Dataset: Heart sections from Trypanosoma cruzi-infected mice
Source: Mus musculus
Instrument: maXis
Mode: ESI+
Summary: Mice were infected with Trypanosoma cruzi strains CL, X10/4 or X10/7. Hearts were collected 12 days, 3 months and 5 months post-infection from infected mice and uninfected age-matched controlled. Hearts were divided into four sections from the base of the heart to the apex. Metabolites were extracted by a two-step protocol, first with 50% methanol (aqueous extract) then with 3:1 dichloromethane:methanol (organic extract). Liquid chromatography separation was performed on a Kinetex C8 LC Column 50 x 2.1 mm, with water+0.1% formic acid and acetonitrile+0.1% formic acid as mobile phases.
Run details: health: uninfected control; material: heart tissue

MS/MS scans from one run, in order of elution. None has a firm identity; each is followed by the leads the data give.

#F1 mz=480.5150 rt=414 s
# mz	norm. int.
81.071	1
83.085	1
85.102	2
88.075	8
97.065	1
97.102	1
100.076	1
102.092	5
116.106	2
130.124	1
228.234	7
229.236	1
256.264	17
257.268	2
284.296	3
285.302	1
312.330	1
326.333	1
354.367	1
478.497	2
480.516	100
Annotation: Ion C32H66NO+, likely [M+H]+ of C32H65NO; structure open. Likely class: Fatty Acyls.
Peak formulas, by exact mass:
  83.085 C6H11+
  85.102 C6H13+
  88.075 C4H10NO+
  97.065 C6H9O+
  97.102 C7H13+
  100.076 C5H10NO+
  102.092 C5H12NO+
  116.106 C6H14NO+
  228.234 C14H30NO+
  256.264 C16H34NO+
  284.296 C18H38NO+
  480.516 precursor
Candidates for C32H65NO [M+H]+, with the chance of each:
  0.30 N-hexadecylhexadecanamide, CCCCCCCCCCCCCCCCNC(=O)CCCCCCCCCCCCCCC
  0.29 N-octadecyltetradecanamide, CCCCCCCCCCCCCCCCCCNC(=O)CCCCCCCCCCCCC
  0.03 N-tetradecyloctadecanamide, CCCCCCCCCCCCCCCCCC(=O)NCCCCCCCCCCCCCC
  0.38 none of these

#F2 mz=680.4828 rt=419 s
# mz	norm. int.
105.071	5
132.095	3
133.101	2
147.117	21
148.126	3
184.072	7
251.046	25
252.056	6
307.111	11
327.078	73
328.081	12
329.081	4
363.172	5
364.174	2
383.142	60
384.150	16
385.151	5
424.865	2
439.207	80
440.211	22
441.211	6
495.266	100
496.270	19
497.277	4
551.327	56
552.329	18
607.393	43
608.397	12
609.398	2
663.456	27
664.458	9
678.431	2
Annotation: Likely Tris(2,4-di-tert-butylphenyl)phosphate, CC(C)(C)c1ccc(OP(=O)(Oc2ccc(C(C)(C)C)cc2C(C)(C)C)Oc2ccc(C(C)(C)C)cc2C(C)(C)C)c(C(C)(C)C)c1 (C42H63O4P, [M+NH4]+). Likely class: Organic phosphoric acids and derivatives.
Peak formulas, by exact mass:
  105.071 C8H9+
  147.117 C11H15+
  251.046 C12H12O4P+
  383.142 C22H24O4P+
  439.207 C26H32O4P+
  495.266 C30H40O4P+
  551.327 C34H48O4P+
  607.393 C38H56O4P+ (C4H11N lost)
  663.456 C42H64O4P+ (NH3 lost)
Candidates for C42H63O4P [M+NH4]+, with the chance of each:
  0.71 Tris(2,4-di-tert-butylphenyl)phosphate, CC(C)(C)c1ccc(OP(=O)(Oc2ccc(C(C)(C)C)cc2C(C)(C)C)Oc2ccc(C(C)(C)C)cc2C(C)(C)C)c(C(C)(C)C)c1
  0.29 none of these

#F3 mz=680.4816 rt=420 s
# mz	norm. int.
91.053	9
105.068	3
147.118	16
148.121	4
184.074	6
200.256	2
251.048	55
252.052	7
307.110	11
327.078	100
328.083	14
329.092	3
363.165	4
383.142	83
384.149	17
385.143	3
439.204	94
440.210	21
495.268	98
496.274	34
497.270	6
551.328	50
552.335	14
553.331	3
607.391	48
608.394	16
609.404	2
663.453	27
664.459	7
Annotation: Likely Tris(2,4-di-tert-butylphenyl)phosphate, CC(C)(C)c1ccc(OP(=O)(Oc2ccc(C(C)(C)C)cc2C(C)(C)C)Oc2ccc(C(C)(C)C)cc2C(C)(C)C)c(C(C)(C)C)c1 (C42H63O4P, [M+NH4]+). Likely class: Organic phosphoric acids and derivatives.
Peak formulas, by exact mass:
  91.053 C7H7+
  147.118 C11H15+
  383.142 C22H24O4P+
  439.204 C26H32O4P+
  495.268 C30H40O4P+
  551.328 C34H48O4P+
  607.391 C38H56O4P+ (C4H11N lost)
  663.453 C42H64O4P+ (NH3 lost)
Candidates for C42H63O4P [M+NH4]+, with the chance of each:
  0.71 Tris(2,4-di-tert-butylphenyl)phosphate, CC(C)(C)c1ccc(OP(=O)(Oc2ccc(C(C)(C)C)cc2C(C)(C)C)Oc2ccc(C(C)(C)C)cc2C(C)(C)C)c(C(C)(C)C)c1
  0.29 none of these

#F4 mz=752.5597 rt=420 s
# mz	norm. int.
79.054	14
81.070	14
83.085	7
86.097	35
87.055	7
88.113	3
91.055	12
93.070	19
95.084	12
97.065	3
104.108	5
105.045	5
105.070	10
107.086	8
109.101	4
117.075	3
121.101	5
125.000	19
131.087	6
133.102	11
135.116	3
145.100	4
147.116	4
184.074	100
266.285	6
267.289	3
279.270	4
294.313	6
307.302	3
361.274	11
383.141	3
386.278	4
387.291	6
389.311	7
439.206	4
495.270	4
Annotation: Ion formula C43H79NO7P+; adduct and structure open. Likely class: Glycerophospholipids. A better scan would help confirm this.
Peak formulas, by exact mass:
  79.054 C6H7+
  81.070 C6H9+
  83.085 C6H11+
  86.097 C5H12N+
  91.055 C7H7+
  93.070 C7H9+
  95.084 C7H11+
  104.108 C5H14NO+
  105.070 C8H9+
  107.086 C8H11+
  109.101 C8H13+
  121.101 C9H13+
  133.102 C10H13+
  266.285 C18H36N+
  294.313 C20H40N+
  361.274 C23H37O3+
  387.291 C25H39O3+

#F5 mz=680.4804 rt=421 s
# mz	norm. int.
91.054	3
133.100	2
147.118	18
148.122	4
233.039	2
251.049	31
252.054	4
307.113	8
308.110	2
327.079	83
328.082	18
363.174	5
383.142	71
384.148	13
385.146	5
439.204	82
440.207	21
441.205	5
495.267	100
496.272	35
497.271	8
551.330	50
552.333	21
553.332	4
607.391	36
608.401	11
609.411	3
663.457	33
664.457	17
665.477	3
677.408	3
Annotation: Likely Tris(2,4-di-tert-butylphenyl)phosphate, CC(C)(C)c1ccc(OP(=O)(Oc2ccc(C(C)(C)C)cc2C(C)(C)C)Oc2ccc(C(C)(C)C)cc2C(C)(C)C)c(C(C)(C)C)c1 (C42H63O4P, [M+NH4]+). Likely class: Organic phosphoric acids and derivatives.
Peak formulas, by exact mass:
  147.118 C11H15+
  307.113 C23H15O+
  383.142 C22H24O4P+
  439.204 C26H32O4P+
  495.267 C30H40O4P+
  551.330 C34H48O4P+
  607.391 C38H56O4P+ (C4H11N lost)
  663.457 C42H64O4P+ (NH3 lost)
Candidates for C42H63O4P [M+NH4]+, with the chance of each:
  0.71 Tris(2,4-di-tert-butylphenyl)phosphate, CC(C)(C)c1ccc(OP(=O)(Oc2ccc(C(C)(C)C)cc2C(C)(C)C)Oc2ccc(C(C)(C)C)cc2C(C)(C)C)c(C(C)(C)C)c1
  0.29 none of these

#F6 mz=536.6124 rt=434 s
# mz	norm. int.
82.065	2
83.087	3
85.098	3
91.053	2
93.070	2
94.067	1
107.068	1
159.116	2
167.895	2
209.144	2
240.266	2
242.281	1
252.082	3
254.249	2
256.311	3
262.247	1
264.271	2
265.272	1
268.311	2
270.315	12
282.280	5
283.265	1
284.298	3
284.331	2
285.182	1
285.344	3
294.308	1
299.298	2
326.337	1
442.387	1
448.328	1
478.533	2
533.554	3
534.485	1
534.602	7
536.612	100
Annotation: Tentative composition C37H78N+.

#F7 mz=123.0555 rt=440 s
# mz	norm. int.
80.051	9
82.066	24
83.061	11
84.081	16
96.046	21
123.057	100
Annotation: Ion C6H7N2O+, likely [M+H]+ of C6H6N2O; structure open.

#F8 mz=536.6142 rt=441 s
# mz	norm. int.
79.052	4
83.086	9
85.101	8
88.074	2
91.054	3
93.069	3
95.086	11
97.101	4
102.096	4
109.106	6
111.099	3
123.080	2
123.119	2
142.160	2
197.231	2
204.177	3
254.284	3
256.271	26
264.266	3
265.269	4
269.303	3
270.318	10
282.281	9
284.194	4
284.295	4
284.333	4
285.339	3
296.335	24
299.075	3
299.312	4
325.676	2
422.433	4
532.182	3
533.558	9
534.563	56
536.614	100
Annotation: Tentative composition C37H78N+. A better scan would help confirm this.

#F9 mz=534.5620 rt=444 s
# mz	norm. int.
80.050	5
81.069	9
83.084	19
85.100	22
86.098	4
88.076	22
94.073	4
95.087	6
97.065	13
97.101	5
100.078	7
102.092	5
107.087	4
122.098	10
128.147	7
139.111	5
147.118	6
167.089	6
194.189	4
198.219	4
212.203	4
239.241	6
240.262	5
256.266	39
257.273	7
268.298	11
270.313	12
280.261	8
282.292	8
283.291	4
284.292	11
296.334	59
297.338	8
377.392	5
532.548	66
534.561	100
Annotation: Tentative composition C36H72NO+.
Peak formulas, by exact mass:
  80.050 C5H6N+
  81.069 C6H9+
  85.100 C6H13+
  86.098 C5H12N+
  88.076 C4H10NO+
  95.087 C7H11+
  97.065 C6H9O+
  97.101 C7H13+
  102.092 C5H12NO+
  122.098 C8H12N+
  139.111 C9H15O+
  147.118 C11H15+
  256.266 C16H34NO+
  268.298 C18H38N+
  296.334 C20H42N+
  534.561 precursor
Candidates, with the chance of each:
  0.14 12-hydroxy-N-octadecyloctadecanamide, CCCCCCCCCCCCCCCCCCNC(=O)CCCCCCCCCCC(O)CCCCCC as [M+H-H2O]+
  0.10 N-[(Z)-octadec-9-enyl]octadecanamide, CCCCCCCCC=CCCCCCCCCNC(=O)CCCCCCCCCCCCCCCCC as [M+H]+
  0.06 N-octadecyloctadec-9-enamide, CCCCCCCCC=CCCCCCCCC(=O)NCCCCCCCCCCCCCCCCCC as [M+H]+
  0.05 N-octadec-1-enyloctadecanamide, CCCCCCCCCCCCCCCCC=CNC(=O)CCCCCCCCCCCCCCCCC as [M+H]+
  0.04 16-methyl-N-[(Z)-octadec-9-enyl]heptadecanamide, CCCCCCCCC=CCCCCCCCCNC(=O)CCCCCCCCCCCCCCC(C)C as [M+H]+
  0.61 none of these

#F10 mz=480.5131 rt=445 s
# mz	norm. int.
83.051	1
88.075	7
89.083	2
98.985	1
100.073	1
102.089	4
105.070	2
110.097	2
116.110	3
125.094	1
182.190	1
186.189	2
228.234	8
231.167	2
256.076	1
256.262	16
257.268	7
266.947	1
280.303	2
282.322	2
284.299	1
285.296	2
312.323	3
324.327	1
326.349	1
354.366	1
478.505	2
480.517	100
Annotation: Ion C32H66NO+, likely [M+H]+ of C32H65NO; structure open. A better scan would help confirm this.
Peak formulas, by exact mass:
  83.051 C5H7O+
  88.075 C4H10NO+
  110.097 C7H12N+
  182.190 C12H24N+
  228.234 C14H30NO+
  256.262 C16H34NO+
  324.327 C21H42NO+
  480.517 precursor
Candidates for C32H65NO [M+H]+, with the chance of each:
  0.28 N-hexadecylhexadecanamide, CCCCCCCCCCCCCCCCNC(=O)CCCCCCCCCCCCCCC
  0.18 N-octadecyltetradecanamide, CCCCCCCCCCCCCCCCCCNC(=O)CCCCCCCCCCCCC
  0.54 none of these

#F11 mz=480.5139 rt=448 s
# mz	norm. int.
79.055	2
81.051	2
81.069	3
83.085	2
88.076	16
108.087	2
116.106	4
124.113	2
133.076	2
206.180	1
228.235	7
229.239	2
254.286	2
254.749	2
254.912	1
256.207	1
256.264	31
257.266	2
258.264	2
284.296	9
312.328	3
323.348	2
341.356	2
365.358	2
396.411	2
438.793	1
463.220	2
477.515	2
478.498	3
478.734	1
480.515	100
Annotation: Ion C32H66NO+, likely [M+H]+ of C32H65NO; structure open. Likely class: Fatty Acyls.
Peak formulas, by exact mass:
  79.055 C6H7+
  81.069 C6H9+
  83.085 C6H11+
  88.076 C4H10NO+
  116.106 C6H14NO+
  124.113 C8H14N+
  254.286 C17H36N+
  256.264 C16H34NO+
  284.296 C18H38NO+
  312.328 C20H42NO+
  480.515 precursor
Candidates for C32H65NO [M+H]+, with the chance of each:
  0.30 N-hexadecylhexadecanamide, CCCCCCCCCCCCCCCCNC(=O)CCCCCCCCCCCCCCC
  0.29 N-octadecyltetradecanamide, CCCCCCCCCCCCCCCCCCNC(=O)CCCCCCCCCCCCC
  0.03 N-tetradecyloctadecanamide, CCCCCCCCCCCCCCCCCC(=O)NCCCCCCCCCCCCCC
  0.38 none of these

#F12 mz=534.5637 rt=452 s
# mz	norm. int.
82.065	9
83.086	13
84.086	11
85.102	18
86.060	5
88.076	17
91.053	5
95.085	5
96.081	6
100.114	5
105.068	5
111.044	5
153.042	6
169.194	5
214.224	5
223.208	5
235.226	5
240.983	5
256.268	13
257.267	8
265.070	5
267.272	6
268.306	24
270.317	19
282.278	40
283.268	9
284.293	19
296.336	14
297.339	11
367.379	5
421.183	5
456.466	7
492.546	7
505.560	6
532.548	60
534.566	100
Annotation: Ion C36H72NO+, likely [M+H]+ of C36H71NO; structure open. A better scan would help confirm this.
Peak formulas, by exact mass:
  82.065 C5H8N+
  83.086 C6H11+
  85.102 C6H13+
  86.060 C4H8NO+
  88.076 C4H10NO+
  95.085 C7H11+
  96.081 C6H10N+
  270.317 C18H40N+
  282.278 C18H36NO+
  284.293 C18H38NO+
  534.566 precursor
Candidates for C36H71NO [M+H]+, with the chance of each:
  0.12 CCCCCCCCC=CCCCCCCCCCCNC(=O)CCCCCCCCCCCCCCC (in silico)
  0.88 none of these

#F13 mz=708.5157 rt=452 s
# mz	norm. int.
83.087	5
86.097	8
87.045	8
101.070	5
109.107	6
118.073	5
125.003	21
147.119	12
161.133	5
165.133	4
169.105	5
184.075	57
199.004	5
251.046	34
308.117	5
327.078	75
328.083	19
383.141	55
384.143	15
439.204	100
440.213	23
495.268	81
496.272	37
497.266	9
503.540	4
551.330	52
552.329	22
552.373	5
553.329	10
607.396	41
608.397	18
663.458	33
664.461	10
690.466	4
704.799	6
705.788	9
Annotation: Precursor loses C2H7N to 663.458. Fragments with one fitting formula: 101.070 C4H9N2O+, 87.045 C4H7O2+, 86.097 C5H12N+, 83.087 C6H11+. No formula scored well. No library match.

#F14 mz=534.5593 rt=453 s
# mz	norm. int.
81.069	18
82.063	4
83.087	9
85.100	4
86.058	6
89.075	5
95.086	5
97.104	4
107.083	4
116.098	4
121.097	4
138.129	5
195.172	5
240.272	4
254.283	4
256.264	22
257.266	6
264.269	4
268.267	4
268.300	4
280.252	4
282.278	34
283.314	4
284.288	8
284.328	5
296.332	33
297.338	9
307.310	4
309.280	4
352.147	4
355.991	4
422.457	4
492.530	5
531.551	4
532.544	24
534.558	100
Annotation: Ion C36H72NO+, likely [M+H]+ of C36H71NO; structure open. A better scan would help confirm this.
Peak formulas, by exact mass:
  81.069 C6H9+
  85.100 C6H13+
  95.086 C7H11+
  138.129 C9H16N+
  254.283 C17H36N+
  256.264 C16H34NO+
  264.269 C18H34N+
  268.300 C18H38N+
  282.278 C18H36NO+
  296.332 C20H42N+
  534.558 precursor
Candidates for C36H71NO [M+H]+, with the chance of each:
  0.12 CCCCCCCCC=CCCCCCCCCCCNC(=O)CCCCCCCCCCCCCCC (in silico)
  0.88 none of these

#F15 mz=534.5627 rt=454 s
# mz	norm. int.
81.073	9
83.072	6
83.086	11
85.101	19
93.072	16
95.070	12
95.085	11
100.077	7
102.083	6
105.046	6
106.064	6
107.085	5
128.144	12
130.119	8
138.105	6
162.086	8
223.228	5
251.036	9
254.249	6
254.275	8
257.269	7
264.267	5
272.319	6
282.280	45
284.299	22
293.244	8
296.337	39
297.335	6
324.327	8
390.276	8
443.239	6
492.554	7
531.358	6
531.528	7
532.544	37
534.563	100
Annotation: Tentative composition C36H72NO+.

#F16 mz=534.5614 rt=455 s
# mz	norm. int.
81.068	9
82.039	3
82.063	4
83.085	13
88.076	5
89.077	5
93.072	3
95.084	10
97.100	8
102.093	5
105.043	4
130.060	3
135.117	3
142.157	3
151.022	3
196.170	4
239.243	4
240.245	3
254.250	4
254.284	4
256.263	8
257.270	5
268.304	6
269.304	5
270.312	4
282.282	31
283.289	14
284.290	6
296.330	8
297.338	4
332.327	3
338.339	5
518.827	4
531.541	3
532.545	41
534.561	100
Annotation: Tentative composition C36H72NO+.
Peak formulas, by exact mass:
  83.085 C6H11+
  88.076 C4H10NO+
  102.093 C5H12NO+
  135.117 C10H15+
  196.170 C12H22NO+
  254.250 C16H32NO+
  254.284 C17H36N+
  256.263 C16H34NO+
  282.282 C18H36NO+
  296.330 C20H42N+
  534.561 precursor
Candidates, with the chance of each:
  0.33 N-octadecyloctadec-9-enamide, CCCCCCCCC=CCCCCCCCC(=O)NCCCCCCCCCCCCCCCCCC as [M+H]+
  0.12 12-hydroxy-N-octadecyloctadecanamide, CCCCCCCCCCCCCCCCCCNC(=O)CCCCCCCCCCC(O)CCCCCC as [M+H-H2O]+
  0.07 N-[(Z)-octadec-9-enyl]octadecanamide, CCCCCCCCC=CCCCCCCCCNC(=O)CCCCCCCCCCCCCCCCC as [M+H]+
  0.04 16-methyl-N-[(Z)-octadec-9-enyl]heptadecanamide, CCCCCCCCC=CCCCCCCCCNC(=O)CCCCCCCCCCCCCCC(C)C as [M+H]+
  0.44 none of these
